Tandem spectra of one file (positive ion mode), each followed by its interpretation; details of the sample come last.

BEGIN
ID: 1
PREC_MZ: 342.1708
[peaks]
1) 191.087;13 (C15H11+)
2) 205.066;6
3) 207.082;10 (C15H11O+)
4) 209.097;12 (C15H13O+)
5) 219.079;11
6) 222.068;17 (C15H10O2+•)
7) 223.073;7
8) 235.076;6
9) 237.091;32 (C16H13O2+)
10) 265.087;97 (C17H13O3+ loss of C3H11NO)
11) 266.091;20
12) 267.099;6
13) 282.089;39 (C17H14O4+•)
14) 283.093;8
15) 297.112;100 (C18H17O4+ loss of C2H7N)
16) 298.116;20
17) 299.129;16 (C18H19O4+ loss of C2H5N)
18) 342.170;47 (precursor)
END
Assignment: The ion is C20H24NO4+. Class: Aporphines. Confidence 1.00. RT = 2.8 min.
Possible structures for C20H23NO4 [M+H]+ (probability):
- Magnoflorine, COc1cc2c3c(c1[O-])-c1c(ccc(OC)c1O)CC3[N+](C)(C)CC2, p=0.30
- other, p=0.70

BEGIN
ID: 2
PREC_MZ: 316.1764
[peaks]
1) 86.097;9 (C5H12N+)
2) 97.028;6 (C5H5O2+)
3) 138.128;14 (C9H16N+)
4) 154.124;45 (C9H16NO+)
5) 155.128;5
6) 157.137;5
7) 166.124;63 (C10H16NO+)
8) 167.126;8
9) 192.141;5
10) 196.133;100 (C11H18NO2+)
11) 197.137;11
12) 220.135;24 (C13H18NO2+ loss of C2H8O4)
13) 232.133;5 (C14H18NO2+ loss of CH8O4)
14) 250.146;6
15) 262.147;11
16) 280.155;6 (C15H22NO4+ loss of 2 H2O)
END
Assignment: Likely formula C15H25NO6 ([M+H]+, ion C15H26NO6+). Confidence 0.85. RT = 2.9 min

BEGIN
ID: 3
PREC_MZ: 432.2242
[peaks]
1) 72.082;55 (C4H10N+)
2) 86.097;39 (C5H12N+)
3) 117.103;97 (C5H13N2O+)
4) 126.011;20
5) 130.066;27 (C9H8N+)
6) 132.082;20 (C9H10N+)
7) 146.061;22 (C9H8NO+)
8) 152.072;21
9) 159.093;33 (C10H11N2+)
10) 188.070;100 (C9H8N4O+•)
11) 194.081;37 (C8H10N4O2+•)
12) 205.096;40
13) 211.108;45
14) 228.135;51 (C10H18N3O3+)
15) 270.125;30 (C15H16N3O2+)
16) 312.137;24 (C17H18N3O3+)
17) 315.145;94 (C16H19N4O3+)
18) 316.136;32
END
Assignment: [M+H]+ of C21H29N5O5; probably CC(C)C(N)C(=O)NC(CCC(N)=O)C(=O)NC(Cc1c[nH]c2ccccc12)C(=O)O or a near isomer. Confidence 0.74. RT = 2.9 min.
Possible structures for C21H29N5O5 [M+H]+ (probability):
- CC(C)C(N)C(=O)NC(CCC(N)=O)C(=O)NC(Cc1c[nH]c2ccccc12)C(=O)O, p=0.74
- other, p=0.26

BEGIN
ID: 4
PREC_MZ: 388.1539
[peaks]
1) 148.051;44 (C7H6N3O+)
2) 148.087;11 (C8H10N3+)
3) 176.082;100 (C9H10N3O+)
4) 177.086;10
5) 388.153;29 (precursor)
END
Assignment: [M+H]+ of C19H22ClN5O2; best candidate, uncertain: 4'-hydroxytrazodone, O=c1n(CCCN2CCN(c3ccc(O)c(Cl)c3)CC2)nc2ccccn12. Class: Diazinanes. Confidence 0.63. RT = 2.9 min.
Possible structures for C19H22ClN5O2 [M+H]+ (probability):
- 4'-hydroxytrazodone, O=c1n(CCCN2CCN(c3ccc(O)c(Cl)c3)CC2)nc2ccccn12, p=0.63
- O=c1n(CCC[N+]2([O-])CCN(c3cccc(Cl)c3)CC2)nc2ccccn12, p=0.04
- other, p=0.33

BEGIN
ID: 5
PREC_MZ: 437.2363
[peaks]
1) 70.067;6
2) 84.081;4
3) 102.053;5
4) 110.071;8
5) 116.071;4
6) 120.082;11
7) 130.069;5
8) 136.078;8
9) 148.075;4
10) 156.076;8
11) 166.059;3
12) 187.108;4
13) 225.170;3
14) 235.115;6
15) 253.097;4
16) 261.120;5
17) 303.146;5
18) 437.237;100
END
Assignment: By mass alone: 120.082 C8H10N+, 116.071 C5H10NO2+, 110.071 C5H8N3+, 84.081 C5H10N+. RT = 3.0 min

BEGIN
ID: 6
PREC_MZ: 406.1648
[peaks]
1) 182.057;45 (C7H8N3O3+)
2) 192.078;5 (C9H10N3O2+)
3) 210.088;100 (C9H12N3O3+)
4) 211.091;8
5) 406.165;40 (precursor)
END
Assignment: Tentative composition C19H25ClN5O3+. Confidence 0.57. RT = 3.1 min

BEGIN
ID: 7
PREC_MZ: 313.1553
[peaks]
1) 103.054;6 (C8H7+)
2) 120.081;100 (C8H10N+)
3) 121.086;7
4) 136.076;6 (C8H10NO+)
5) 138.128;4 (C9H16N+)
6) 154.124;18 (C9H16NO+)
7) 166.123;68 (C10H16NO+)
8) 167.127;6
9) 168.049;8
10) 250.143;12
11) 262.145;43
12) 280.155;8
END
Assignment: Tentatively Phe-Phe, NC(Cc1ccccc1)C(=O)NC(Cc1ccccc1)C(=O)O or a related isomer (C18H20N2O3, [M+H]+). Class: Carboxylic acids and derivatives. Confidence 0.68. RT = 3.1 min.
Possible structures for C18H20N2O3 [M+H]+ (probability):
- Phe-Phe, NC(Cc1ccccc1)C(=O)NC(Cc1ccccc1)C(=O)O, p=0.68
- other, p=0.32

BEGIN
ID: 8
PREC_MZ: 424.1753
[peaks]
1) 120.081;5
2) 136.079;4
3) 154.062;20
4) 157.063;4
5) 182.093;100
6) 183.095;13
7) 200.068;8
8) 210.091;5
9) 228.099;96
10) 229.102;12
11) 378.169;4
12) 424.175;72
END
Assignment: Formula candidates: C16H30N3O8S+ (88% of fragment height). By mass alone: 120.081 C8H10N+. RT = 3.1 min

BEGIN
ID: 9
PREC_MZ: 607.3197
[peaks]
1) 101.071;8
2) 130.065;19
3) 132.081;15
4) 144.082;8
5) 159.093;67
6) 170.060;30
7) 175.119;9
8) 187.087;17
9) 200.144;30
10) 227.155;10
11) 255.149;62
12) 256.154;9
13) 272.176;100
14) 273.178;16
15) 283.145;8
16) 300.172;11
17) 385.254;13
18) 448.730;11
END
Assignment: By mass alone: 159.093 C10H11N2+, 144.082 C10H10N+, 132.081 C9H10N+, 130.065 C9H8N+, 101.071 C4H9N2O+. RT = 3.1 min

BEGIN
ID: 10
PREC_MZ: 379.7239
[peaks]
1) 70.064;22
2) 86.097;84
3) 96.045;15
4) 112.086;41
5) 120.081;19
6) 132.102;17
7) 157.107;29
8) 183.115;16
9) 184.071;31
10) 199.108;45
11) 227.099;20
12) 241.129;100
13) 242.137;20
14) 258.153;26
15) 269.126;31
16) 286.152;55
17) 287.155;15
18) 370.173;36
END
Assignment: By mass alone: 120.081 C8H10N+, 112.086 C5H10N3+, 86.097 C5H12N+. RT = 3.1 min

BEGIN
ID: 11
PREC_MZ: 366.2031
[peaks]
1) 86.097;35 (C5H12N+)
2) 120.082;16 (C8H10N+)
3) 121.083;4
4) 128.108;8 (C7H14NO+)
5) 166.087;5 (C9H12NO2+)
6) 173.129;100 (C8H17N2O2+)
7) 174.131;6
8) 206.118;7 (C12H16NO2+)
END
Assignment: Tentatively Ser-Leu-Phe, CC(C)CC(NC(=O)C(N)CO)C(=O)NC(Cc1ccccc1)C(=O)O or a related isomer (C18H27N3O5, [M+H]+). Class: Polypeptides. Confidence 0.52. RT = 3.3 min.
Possible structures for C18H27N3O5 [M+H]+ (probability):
- Ser-Leu-Phe, CC(C)CC(NC(=O)C(N)CO)C(=O)NC(Cc1ccccc1)C(=O)O, p=0.26
- Ser-Ile-Phe, CCC(C)C(NC(=O)C(N)CO)C(=O)NC(Cc1ccccc1)C(=O)O, p=0.07
- other, p=0.67

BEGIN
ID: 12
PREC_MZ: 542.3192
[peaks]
1) 70.066;7 (C4H8N+)
2) 86.097;6 (C5H12N+)
3) 155.083;5
4) 173.093;17 (C7H13N2O3+)
5) 183.078;6 (C8H11N2O3+)
6) 201.088;21 (C8H13N2O4+)
7) 229.155;100 (C11H21N2O3+)
8) 230.159;12
END
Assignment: Likely formula C25H43N5O8 ([M+H]+, ion C25H44N5O8+). Confidence 0.80. RT = 3.4 min

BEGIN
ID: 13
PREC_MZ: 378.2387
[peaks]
1) 70.066;12 (C4H8N+)
2) 86.097;29 (C5H12N+)
3) 120.082;100 (C8H10N+)
4) 136.076;11 (C8H10NO+)
5) 149.071;19 (C8H9N2O+)
6) 154.123;11 (C9H16NO+)
7) 166.090;15
8) 166.125;15
9) 185.165;29 (C10H21N2O+)
10) 208.133;12
11) 209.094;19 (C10H13N2O3+)
12) 217.133;10
13) 229.156;77 (C11H21N2O3+)
14) 240.161;17 (C13H22NO3+)
15) 270.112;9
16) 308.147;24
17) 344.199;9 (C19H26N3O3+ loss of CH6O)
18) 362.205;12
END
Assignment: Tentatively Val-Ile-Phe, CCC(C)C(NC(=O)C(N)C(C)C)C(=O)NC(Cc1ccccc1)C(=O)O or a related isomer (C20H31N3O4, [M+H]+). Class: Polypeptides. A better scan would help confirm this. Confidence 0.51. RT = 3.4 min.
Possible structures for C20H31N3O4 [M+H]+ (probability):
- Val-Leu-Phe, CC(C)CC(NC(=O)C(N)C(C)C)C(=O)NC(Cc1ccccc1)C(=O)O, p=0.15
- Val-Ile-Phe, CCC(C)C(NC(=O)C(N)C(C)C)C(=O)NC(Cc1ccccc1)C(=O)O, p=0.06
- other, p=0.79

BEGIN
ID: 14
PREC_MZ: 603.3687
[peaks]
1) 86.097;35 (C5H12N+)
2) 101.072;50 (C4H9N2O+)
3) 171.115;40
4) 183.114;47 (C9H15N2O2+)
5) 197.130;27 (C10H17N2O2+)
6) 201.124;100 (C9H17N2O3+)
7) 211.109;35 (C10H15N2O3+)
8) 214.156;28 (C10H20N3O2+)
9) 229.120;26
10) 231.098;26 (C9H15N2O5+)
11) 245.187;34 (C12H25N2O3+)
12) 259.094;67
13) 308.149;25
14) 323.171;29
15) 339.166;79
16) 341.182;25
17) 357.178;79 (C15H25N4O6+)
18) 358.167;37
END
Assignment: Likely formula C27H50N6O9 ([M+H]+, ion C27H51N6O9+). A better scan would help confirm this. Confidence 0.87. RT = 3.4 min

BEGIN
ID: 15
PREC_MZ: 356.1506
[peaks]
1) 86.098;18
2) 130.064;11
3) 164.073;7
4) 166.124;8 (C10H16NO+)
5) 171.074;10
6) 188.070;9
7) 190.088;16 (C11H12NO2+)
8) 196.095;12
9) 202.087;100 (C12H12NO2+)
10) 203.095;60 (C12H13NO2+•)
11) 282.121;10
12) 310.121;8
13) 312.127;9
14) 324.216;8
15) 326.111;8
16) 340.117;24
17) 341.127;13 (C19H19NO5+•)
18) 356.151;59 (precursor)
END
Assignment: Tentative composition C20H22NO5+. Confidence 0.80. RT = 3.4 min.
Possible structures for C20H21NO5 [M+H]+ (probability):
- COc1cc(O)c(Cc2nccc3cc(OC)c(OC)cc23)cc1OC, p=0.21
- COc1cc2ccnc(Cc3ccc(OC)c(OC)c3O)c2cc1OC, p=0.07
- COc1cc2ccnc(Cc3cc(O)c(OC)c(OC)c3)c2cc1OC (in silico), p=0.03
- other, p=0.69

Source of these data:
Source: Homo sapiens
Acquired on: maXis
Preparation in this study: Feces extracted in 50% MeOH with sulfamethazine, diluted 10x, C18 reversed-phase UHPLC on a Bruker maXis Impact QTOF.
Study design: Fecal samples from people with HIV who use opioids and methamphetamine were profiled by untargeted metabolomics. Each sample was run with and without a buffer, alongside blanks and standard mixes. The design mainly compares the two preparations.
Run details: treatment: no buffer; extract: 50% methanol; method: C18 RP-UHPLC, Bruker maXis Impact; material: feces; clinical group: HIV infection with opioid and methamphetamine addiction
Study: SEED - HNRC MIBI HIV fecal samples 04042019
